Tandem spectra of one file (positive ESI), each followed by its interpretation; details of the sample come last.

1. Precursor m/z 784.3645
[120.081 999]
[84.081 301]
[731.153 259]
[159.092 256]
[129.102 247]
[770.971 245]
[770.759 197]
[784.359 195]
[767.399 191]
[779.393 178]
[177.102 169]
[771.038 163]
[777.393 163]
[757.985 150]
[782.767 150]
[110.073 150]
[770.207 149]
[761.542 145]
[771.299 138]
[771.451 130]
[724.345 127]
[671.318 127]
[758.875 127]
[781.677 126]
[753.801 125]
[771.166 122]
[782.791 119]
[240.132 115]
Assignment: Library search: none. Formula: undetermined. The spectrum may be mixed. RT = 6.0 min Energy setting: 15.

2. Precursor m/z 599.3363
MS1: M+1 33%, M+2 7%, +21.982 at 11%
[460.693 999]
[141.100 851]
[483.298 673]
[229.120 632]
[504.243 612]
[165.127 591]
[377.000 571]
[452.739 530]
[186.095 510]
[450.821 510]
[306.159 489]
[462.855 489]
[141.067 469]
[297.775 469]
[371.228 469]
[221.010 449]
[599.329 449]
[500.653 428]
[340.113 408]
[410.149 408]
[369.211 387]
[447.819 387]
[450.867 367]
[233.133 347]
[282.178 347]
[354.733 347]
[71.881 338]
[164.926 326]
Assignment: The ion is C27H47N6O9+. A better scan would help confirm this. RT = 3.0 min Energy setting: 15.

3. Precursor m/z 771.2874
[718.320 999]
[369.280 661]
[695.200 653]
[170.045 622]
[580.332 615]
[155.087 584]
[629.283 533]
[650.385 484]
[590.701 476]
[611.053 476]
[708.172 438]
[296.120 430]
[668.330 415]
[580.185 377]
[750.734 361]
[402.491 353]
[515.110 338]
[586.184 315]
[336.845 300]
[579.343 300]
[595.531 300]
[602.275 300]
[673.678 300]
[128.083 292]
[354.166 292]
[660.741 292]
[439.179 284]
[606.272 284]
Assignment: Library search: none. Formula: undetermined. The spectrum may be mixed. RT = 2.3 min Energy setting: 15.

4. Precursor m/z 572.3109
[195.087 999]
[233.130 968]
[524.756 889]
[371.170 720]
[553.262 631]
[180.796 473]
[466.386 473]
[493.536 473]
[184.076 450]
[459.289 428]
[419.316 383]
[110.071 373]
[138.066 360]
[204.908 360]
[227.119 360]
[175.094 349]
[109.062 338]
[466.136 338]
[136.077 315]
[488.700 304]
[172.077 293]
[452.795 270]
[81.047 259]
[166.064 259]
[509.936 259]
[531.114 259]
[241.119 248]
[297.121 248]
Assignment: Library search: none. Formula: undetermined. The spectrum may be mixed. RT = 5.8 min Energy setting: 15.

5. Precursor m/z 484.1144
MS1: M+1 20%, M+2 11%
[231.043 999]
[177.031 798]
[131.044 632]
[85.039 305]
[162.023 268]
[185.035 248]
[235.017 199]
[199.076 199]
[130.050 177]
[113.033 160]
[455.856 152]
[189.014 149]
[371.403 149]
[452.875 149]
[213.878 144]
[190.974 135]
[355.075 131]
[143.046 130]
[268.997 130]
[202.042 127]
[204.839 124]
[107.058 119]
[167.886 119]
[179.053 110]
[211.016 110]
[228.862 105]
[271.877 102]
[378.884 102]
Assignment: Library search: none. Formula: undetermined. Neutral losses: C5H7NO3 to 355.075. RT = 1.1 min Energy setting: 15.

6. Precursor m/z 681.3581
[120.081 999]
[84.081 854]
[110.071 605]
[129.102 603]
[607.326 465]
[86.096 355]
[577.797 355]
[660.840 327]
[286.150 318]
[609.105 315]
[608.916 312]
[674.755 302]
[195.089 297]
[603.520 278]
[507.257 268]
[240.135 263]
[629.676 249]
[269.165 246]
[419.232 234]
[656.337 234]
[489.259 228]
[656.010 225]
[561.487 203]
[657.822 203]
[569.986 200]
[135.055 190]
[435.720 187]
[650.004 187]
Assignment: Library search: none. Formula: undetermined. The spectrum may be mixed. RT = 5.9 min Energy setting: 15.

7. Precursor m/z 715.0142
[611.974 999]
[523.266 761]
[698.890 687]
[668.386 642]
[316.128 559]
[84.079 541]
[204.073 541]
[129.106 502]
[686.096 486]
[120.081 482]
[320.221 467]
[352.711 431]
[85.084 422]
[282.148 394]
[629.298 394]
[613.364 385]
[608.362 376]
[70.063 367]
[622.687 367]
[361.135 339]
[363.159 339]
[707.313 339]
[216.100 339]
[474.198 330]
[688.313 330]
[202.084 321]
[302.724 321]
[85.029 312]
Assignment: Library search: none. Formula: undetermined. The spectrum may be mixed. RT = 5.9 min Energy setting: 15.

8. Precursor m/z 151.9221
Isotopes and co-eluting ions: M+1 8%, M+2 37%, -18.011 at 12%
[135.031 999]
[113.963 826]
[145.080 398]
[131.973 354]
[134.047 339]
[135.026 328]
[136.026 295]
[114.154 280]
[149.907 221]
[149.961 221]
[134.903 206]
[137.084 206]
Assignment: Reads as inorganic or metal-containing ion. A better scan would help confirm this. RT = 1.5 min Energy setting: 15.

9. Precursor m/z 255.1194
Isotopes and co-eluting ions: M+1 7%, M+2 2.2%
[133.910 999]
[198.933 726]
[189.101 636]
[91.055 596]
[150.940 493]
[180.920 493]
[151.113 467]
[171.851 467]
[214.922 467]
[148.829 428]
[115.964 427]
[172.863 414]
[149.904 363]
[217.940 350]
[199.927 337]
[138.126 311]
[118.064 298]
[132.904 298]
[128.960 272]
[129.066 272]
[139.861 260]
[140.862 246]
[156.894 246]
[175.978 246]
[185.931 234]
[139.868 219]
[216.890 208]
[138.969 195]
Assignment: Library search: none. Formula: undetermined. RT = 3.3 min Energy setting: 15.

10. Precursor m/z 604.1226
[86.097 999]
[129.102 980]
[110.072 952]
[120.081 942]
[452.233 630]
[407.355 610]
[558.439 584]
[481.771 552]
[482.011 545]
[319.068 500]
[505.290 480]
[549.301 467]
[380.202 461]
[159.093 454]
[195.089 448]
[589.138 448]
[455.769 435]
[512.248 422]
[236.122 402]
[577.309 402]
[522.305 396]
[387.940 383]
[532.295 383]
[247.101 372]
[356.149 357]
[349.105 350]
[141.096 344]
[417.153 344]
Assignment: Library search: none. Formula: undetermined. The spectrum may be mixed. RT = 5.9 min Energy setting: 15.

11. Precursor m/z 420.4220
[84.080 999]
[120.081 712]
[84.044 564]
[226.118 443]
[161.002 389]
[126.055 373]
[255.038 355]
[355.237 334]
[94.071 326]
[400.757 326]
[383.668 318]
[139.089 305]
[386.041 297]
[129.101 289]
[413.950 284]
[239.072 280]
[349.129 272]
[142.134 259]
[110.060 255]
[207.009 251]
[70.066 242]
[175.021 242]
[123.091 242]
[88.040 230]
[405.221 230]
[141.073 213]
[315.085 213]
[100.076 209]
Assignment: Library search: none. Formula: undetermined. The spectrum may be mixed. RT = 2.4 min Energy setting: 15.

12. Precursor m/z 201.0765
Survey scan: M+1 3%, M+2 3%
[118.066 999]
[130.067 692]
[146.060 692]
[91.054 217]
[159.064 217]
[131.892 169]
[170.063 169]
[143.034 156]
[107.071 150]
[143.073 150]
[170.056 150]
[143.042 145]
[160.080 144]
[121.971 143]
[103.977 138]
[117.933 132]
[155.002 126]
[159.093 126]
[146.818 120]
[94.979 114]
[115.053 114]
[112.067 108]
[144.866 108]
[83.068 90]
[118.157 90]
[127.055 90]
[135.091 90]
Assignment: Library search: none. Formula: undetermined. RT = 2.0 min Energy setting: 15.

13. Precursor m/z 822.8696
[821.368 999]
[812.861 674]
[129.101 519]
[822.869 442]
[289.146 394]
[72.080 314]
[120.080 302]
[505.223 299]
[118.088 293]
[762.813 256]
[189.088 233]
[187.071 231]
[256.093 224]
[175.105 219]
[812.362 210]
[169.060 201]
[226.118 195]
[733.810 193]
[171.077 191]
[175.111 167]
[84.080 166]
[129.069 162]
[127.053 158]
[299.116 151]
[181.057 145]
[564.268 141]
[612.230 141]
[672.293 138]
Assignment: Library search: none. Formula: undetermined. The spectrum may be mixed. RT = 2.4 min Energy setting: 15.

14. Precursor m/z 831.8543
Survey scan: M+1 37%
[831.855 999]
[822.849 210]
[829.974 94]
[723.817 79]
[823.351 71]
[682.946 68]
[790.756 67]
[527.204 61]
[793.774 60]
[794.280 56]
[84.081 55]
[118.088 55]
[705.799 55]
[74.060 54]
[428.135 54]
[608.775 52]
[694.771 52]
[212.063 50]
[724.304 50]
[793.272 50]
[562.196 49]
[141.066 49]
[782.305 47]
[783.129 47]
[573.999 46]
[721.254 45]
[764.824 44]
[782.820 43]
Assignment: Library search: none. Formula: undetermined. RT = 2.4 min Energy setting: 15.

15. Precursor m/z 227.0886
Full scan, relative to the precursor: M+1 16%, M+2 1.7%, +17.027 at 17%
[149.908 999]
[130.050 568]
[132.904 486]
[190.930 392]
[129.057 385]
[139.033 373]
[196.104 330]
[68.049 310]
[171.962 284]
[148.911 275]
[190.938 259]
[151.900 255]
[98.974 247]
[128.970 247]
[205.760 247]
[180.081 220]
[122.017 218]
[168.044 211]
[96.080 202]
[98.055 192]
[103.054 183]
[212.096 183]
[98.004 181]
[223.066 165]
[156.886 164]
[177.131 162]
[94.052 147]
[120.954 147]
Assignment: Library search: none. Formula: undetermined. RT = 2.2 min Energy setting: 15.

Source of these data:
Mass spectrometer: Waters SYNAPT G2-S
